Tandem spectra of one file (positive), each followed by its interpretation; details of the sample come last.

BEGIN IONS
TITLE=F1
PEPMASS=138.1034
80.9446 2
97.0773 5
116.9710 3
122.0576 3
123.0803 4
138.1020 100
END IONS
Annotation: Tentative composition C7H12N3+. Retention time: 14.6 min.
Peaks:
- 138.1020: C7H12N3+ (precursor)
- 97.0773: C5H9N2+

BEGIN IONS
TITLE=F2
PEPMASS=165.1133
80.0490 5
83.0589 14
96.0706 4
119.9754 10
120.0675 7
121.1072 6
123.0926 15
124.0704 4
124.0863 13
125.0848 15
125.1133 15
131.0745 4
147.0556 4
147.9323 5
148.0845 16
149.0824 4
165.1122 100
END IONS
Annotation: Tentative composition C8H13N4+. A better scan would help confirm this. Retention time: 14.6 min.

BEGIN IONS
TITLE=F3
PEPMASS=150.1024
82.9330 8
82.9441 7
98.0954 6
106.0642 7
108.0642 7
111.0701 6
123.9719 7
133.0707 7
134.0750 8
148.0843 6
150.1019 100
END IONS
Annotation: Tentative composition C8H12N3+. A better scan would help confirm this. Retention time: 14.6 min.

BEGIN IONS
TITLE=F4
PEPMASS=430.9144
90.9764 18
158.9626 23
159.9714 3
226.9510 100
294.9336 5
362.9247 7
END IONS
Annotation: Reads as inorganic or metal-containing ion. Retention time: 14.6 min.

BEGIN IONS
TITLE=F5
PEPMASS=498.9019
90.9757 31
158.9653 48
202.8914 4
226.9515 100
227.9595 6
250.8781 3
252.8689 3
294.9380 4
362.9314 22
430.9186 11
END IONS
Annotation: Reads as inorganic or metal-containing ion. Retention time: 14.6 min.

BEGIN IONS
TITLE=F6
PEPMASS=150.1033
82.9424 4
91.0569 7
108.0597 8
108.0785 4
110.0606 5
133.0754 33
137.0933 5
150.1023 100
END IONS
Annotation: Likely formula C8H11N3 ([M+H]+, ion C8H12N3+). Retention time: 14.6 min.
Peaks:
- 150.1023: C8H12N3+ (precursor)
- 133.0754: C8H9N2+
Possible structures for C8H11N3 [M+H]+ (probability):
- Cyprodinil-TP CGA 249287, Cc1cc(C2CC2)nc(N)n1 0.20
- 1,2,3,4-tetrahydrocinnolin-4-amine, NC1CNNc2ccccc21 0.06
- cyclooct-6-ene-1,3,5-triimine, N=C1C=CCC(=N)CC(=N)C1 0.03
- other 0.71

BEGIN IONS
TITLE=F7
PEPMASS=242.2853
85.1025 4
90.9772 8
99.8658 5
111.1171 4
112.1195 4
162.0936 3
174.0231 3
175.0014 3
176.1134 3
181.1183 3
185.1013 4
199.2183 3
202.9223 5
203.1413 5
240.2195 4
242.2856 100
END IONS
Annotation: Composition C16H36N+; not identified further. A better scan would help confirm this. Retention time: 14.6 min.

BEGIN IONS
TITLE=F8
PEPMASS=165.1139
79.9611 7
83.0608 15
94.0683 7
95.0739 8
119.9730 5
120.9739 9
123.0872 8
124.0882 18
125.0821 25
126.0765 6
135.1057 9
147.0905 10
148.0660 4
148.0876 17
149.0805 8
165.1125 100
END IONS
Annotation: Composition C8H13N4+; not identified further. A better scan would help confirm this. Retention time: 14.6 min.
Peaks:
- 165.1125: C8H13N4+ (precursor)
- 148.0876: C8H10N3+
- 125.0821: C5H9N4+
- 124.0882: C6H10N3+
- 83.0608: C4H7N2+

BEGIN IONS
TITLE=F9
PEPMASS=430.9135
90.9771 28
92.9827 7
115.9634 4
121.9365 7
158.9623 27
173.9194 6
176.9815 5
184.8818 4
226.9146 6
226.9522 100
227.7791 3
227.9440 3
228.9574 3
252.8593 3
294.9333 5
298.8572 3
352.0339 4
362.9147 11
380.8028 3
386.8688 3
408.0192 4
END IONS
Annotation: Reads as inorganic or metal-containing ion. Retention time: 14.6 min.

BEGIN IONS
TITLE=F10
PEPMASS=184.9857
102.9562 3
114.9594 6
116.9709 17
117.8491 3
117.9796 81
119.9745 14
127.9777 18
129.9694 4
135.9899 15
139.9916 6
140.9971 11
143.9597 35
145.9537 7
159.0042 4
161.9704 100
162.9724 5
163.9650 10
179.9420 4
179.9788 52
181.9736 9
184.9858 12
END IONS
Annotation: Reads as inorganic or metal-containing ion. Retention time: 14.6 min.

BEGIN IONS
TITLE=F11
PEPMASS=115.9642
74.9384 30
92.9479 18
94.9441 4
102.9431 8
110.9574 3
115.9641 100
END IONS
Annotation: Reads as inorganic or metal-containing ion. Retention time: 14.7 min.

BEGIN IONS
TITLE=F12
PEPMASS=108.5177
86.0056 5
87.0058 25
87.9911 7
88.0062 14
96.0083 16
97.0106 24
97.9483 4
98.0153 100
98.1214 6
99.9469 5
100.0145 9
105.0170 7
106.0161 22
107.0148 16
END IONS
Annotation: No confident formula. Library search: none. Retention time: 14.7 min.

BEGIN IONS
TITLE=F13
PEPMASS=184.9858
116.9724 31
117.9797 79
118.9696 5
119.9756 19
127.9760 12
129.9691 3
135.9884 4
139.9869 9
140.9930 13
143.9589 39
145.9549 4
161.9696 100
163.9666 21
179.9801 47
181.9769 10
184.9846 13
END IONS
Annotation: Reads as inorganic or metal-containing ion. Retention time: 14.7 min.

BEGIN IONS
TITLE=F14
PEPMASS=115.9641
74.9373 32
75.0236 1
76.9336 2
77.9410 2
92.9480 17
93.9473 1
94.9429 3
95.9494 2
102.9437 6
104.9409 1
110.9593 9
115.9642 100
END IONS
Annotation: Reads as inorganic or metal-containing ion. Retention time: 14.7 min.

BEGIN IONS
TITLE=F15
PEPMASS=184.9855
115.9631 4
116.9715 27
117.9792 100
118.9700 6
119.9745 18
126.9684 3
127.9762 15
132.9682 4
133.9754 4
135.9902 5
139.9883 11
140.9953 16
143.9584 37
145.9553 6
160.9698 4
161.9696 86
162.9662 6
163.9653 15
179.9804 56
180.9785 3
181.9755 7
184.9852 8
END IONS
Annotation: Reads as inorganic or metal-containing ion. Retention time: 14.7 min.

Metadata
Sample origin: Citrus sinensis
Instrument: maXis 4G
Preparation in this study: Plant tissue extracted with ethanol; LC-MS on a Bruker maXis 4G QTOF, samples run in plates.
Run details: material: Leaf; genotype: rootstock: Swingle; health: Survivor; strain: Hamlin; hlb disease rating: 1
Data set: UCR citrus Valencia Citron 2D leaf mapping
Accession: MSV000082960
